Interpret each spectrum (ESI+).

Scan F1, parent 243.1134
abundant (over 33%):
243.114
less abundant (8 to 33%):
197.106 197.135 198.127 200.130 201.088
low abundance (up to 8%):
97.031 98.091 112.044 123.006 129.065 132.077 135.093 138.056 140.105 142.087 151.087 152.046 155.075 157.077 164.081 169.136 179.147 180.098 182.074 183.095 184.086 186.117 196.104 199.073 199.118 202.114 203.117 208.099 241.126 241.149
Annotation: Ion formula probably C14H15N2O2+. This scan alone may not settle the call. Elutes at 57 s.

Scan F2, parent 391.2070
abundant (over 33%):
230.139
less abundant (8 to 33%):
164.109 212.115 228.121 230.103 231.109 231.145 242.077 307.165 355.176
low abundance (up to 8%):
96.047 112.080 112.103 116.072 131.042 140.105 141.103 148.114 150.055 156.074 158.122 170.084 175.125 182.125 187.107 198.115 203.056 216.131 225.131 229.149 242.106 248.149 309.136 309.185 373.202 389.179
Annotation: Fragments with one fitting formula: 148.114 C10H14N+, 116.072 C5H10NO2+. No confident formula. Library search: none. Elutes at 65 s.

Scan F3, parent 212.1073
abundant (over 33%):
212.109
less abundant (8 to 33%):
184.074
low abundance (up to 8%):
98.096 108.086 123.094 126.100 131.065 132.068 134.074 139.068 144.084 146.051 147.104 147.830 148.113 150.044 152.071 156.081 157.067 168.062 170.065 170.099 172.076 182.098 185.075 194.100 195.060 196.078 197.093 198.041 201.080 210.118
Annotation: Mass differences fit C2H2O to 170.099. Fragments with one fitting formula: 148.113 C10H14N+. No confident formula. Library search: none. Elutes at 79 s.

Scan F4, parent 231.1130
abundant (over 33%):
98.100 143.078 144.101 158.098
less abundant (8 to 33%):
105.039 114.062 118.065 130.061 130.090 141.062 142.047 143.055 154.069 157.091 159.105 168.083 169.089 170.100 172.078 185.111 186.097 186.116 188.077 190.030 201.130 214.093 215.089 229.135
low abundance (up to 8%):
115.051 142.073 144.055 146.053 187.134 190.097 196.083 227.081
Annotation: Ion C13H15N2O2+, likely [M+H]+ of C13H14N2O2; structure open. Much of the strong signal is not assigned to this ion. Elutes at 91 s.

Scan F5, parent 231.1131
abundant (over 33%):
143.075 158.098 [C11H12N+ (C2H3NO2 lost)]
less abundant (8 to 33%):
98.099 130.066 [C9H8N+ indolylmethyl (quinolinium)] 144.084 144.103 146.064 154.066 [C11H8N+ (C2H7NO2 lost)] 156.078 159.100 167.072 168.080 [C12H10N+ (CH5NO2 lost)] 169.085 185.107 [C12H13N2+ (CH2O2 lost)] 188.074 214.084 229.130
low abundance (up to 8%):
114.061 118.066 [C8H8N+] 130.037 131.061 [C8H7N2+] 132.091 142.070 144.057 145.088 145.108 157.075 160.109 170.088 171.059 172.076 186.103 189.109 211.093 212.061 216.123
Annotation: Likely Tetrahydroharman-3-carboxylic acid, CC1NC(C(=O)O)Cc2c1[nH]c1ccccc21 (C13H14N2O2, [M+H]+). Likely class: Harmala alkaloids. Elutes at 93 s.
Possible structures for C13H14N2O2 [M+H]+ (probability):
Tetrahydroharman-3-carboxylic acid, CC1NC(C(=O)O)Cc2c1[nH]c1ccccc21 (82%)
something else (18%)

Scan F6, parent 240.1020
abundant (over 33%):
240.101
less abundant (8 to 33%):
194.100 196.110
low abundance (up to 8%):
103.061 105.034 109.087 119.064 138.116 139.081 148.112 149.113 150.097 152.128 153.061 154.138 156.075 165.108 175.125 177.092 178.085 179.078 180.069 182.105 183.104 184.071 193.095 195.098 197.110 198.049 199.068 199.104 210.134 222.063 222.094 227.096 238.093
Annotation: Mass differences fit H2O to 222.094. No confident formula. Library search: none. Elutes at 101 s.

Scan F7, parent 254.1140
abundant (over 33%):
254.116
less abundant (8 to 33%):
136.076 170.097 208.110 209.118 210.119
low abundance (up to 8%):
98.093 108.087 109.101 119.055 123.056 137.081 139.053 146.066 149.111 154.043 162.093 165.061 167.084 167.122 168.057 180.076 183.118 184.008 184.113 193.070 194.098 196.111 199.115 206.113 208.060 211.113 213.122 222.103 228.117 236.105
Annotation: Mass differences fit H2O to 236.105, CH2O2 to 208.110, CH4S to 206.113. No confident formula. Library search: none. Elutes at 103 s.

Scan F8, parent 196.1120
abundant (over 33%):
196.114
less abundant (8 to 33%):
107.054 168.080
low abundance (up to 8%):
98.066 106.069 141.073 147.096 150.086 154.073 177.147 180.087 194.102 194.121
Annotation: Ion formula probably C14H14N+. This spectrum alone may not be enough to confirm it. Elutes at 116 s.

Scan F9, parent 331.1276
abundant (over 33%):
169.078 [C11H9N2+] 331.130 [C17H19N2O5+ (precursor)]
less abundant (8 to 33%):
169.052 [C8H9O4+] 170.081 241.093
low abundance (up to 8%):
102.026 105.031 107.040 110.067 128.108 144.103 [C7H14NO2+] 149.054 151.029 168.078 183.095 203.098 205.132 209.104 214.091 218.120 227.071 242.103 [C11H16NO5+ (C6H3N lost)] 248.101 251.154 251.180 260.062 269.125 283.102 285.128 285.270 309.083 315.131 317.185 329.119
Annotation: Ion formula probably C17H19N2O5+. Elutes at 118 s.

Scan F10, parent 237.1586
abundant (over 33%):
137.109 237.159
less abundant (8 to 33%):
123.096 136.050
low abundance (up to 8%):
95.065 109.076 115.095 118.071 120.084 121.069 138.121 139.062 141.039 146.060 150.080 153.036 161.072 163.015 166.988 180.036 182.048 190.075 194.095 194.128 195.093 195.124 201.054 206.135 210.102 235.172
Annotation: Ion formula probably C13H21N2O2+. This scan alone may not settle the call. Elutes at 120 s.

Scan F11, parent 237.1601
abundant (over 33%):
137.109 [C8H13N2+] 237.160 [C13H21N2O2+ (precursor)]
less abundant (8 to 33%):
123.091 [C7H11N2+]
low abundance (up to 8%):
95.063 119.074 120.051 121.018 121.065 [C8H9O+] 124.079 136.042 138.111 141.069 150.102 151.065 153.021 163.125 165.066 [C8H9N2O2+ (C5H12 lost)] 169.050 191.170 192.090 195.103 208.095 209.095 216.074 216.987 219.115 220.095
Annotation: Ion C13H21N2O2+, likely [M+H]+ of C13H20N2O2; structure open. This scan alone may not settle the call. Elutes at 123 s.

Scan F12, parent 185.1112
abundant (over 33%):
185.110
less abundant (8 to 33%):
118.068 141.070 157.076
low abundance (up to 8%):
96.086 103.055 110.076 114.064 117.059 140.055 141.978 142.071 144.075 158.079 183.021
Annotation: Mass differences fit C2H7N to 140.055. No confident formula. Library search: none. Elutes at 128 s.

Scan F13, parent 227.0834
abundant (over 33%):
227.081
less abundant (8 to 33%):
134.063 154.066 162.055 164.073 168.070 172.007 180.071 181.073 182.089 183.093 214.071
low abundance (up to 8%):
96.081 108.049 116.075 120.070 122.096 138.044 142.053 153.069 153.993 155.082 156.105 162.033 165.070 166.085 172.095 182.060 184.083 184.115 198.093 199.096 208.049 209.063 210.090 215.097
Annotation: Fragments with one fitting formula: 96.081 C6H10N+. No confident formula. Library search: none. Elutes at 130 s.

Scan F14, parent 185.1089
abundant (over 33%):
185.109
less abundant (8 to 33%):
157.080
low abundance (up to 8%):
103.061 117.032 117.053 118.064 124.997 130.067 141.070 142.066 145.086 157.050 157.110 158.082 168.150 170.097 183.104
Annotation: Mass differences fit C2H4 to 157.080. Fragments with one fitting formula: 142.066 C10H8N+. No confident formula. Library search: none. Elutes at 134 s.

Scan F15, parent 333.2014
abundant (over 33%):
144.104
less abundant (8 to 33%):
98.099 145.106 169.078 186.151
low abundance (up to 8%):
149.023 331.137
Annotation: Fragments with one fitting formula: 144.104 C7H14NO2+. Ranked ion formulas (unconfirmed): C15H29N2O6+, score 0.28. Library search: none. Elutes at 144 s.

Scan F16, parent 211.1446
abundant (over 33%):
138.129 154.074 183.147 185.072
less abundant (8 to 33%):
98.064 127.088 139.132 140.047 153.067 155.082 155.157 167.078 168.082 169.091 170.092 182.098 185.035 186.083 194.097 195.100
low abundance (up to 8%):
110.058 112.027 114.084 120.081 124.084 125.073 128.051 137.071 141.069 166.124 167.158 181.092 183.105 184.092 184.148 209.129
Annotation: Tentatively Cyclo(proline-leucine), CC(C)CC1NC(=O)C2CCCN2C1=O or a related isomer (C11H18N2O2, [M+H]+). Elutes at 162 s.

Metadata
Source given for the study: animalia
Instrument: maXis
Preparation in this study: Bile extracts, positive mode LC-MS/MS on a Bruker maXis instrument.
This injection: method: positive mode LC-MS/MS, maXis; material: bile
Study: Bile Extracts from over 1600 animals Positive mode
